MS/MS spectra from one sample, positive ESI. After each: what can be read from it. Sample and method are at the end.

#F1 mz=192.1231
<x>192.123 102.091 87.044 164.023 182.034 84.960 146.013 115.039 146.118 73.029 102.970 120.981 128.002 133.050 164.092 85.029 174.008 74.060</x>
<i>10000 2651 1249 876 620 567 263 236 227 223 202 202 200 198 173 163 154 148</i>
<ann>"precursor" "C5H12NO+ loss of C3H6O3" "C4H7O2+ loss of C4H11NO2" "" "" "" "" "C5H7O3+ loss of C3H11NO" "C7H16NO2+ loss of CH2O2" "C3H5O2+ loss of C5H13NO2" "" "" "" "C5H9O4+ loss of C3H9N" "C6H14NO4+ loss of C2H4" "C4H5O2+ loss of C4H13NO2" "" "C3H8NO+ loss of C5H10O3"</ann>
What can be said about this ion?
C8H18NO4+; most likely C8H17NO4 as [M+H]+. No structure assigned. (p = 0.77). It comes off at 62 s.

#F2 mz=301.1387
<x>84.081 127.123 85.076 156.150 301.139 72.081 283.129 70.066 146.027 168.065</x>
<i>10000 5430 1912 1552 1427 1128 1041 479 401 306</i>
<ann>"C5H10N+" "C7H15N2+ loss of C6H6O6" "C4H9N2+" "" "precursor" "C4H10N+" "C13H19N2O5+ loss of H2O" "C4H8N+" "" ""</ann>
What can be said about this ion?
Tentative composition C13H21N2O6+. (p = 0.59). It comes off at 71 s.

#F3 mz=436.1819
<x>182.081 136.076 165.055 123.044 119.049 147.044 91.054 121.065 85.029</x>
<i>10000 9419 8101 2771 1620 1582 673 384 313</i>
<ann>"C9H12NO3+" "C8H10NO+" "C9H9O3+" "C7H7O2+" "C8H7O+" "C9H7O2+" "C7H7+" "" ""</ann>
Annotation?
Tentative composition C17H27N5NaO7+. This ion alone may not settle the call. (p = 0.56). It comes off at 74 s.

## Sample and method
Study organism: Solanum lycopersicum
Acquired on: Q Exactive
Preparation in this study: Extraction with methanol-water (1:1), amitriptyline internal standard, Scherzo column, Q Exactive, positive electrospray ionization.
Extract: methanol-water (1:1)
Material: soil
Method: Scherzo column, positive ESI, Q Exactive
Study: Tomato Endophyte Positive Mode
Accession: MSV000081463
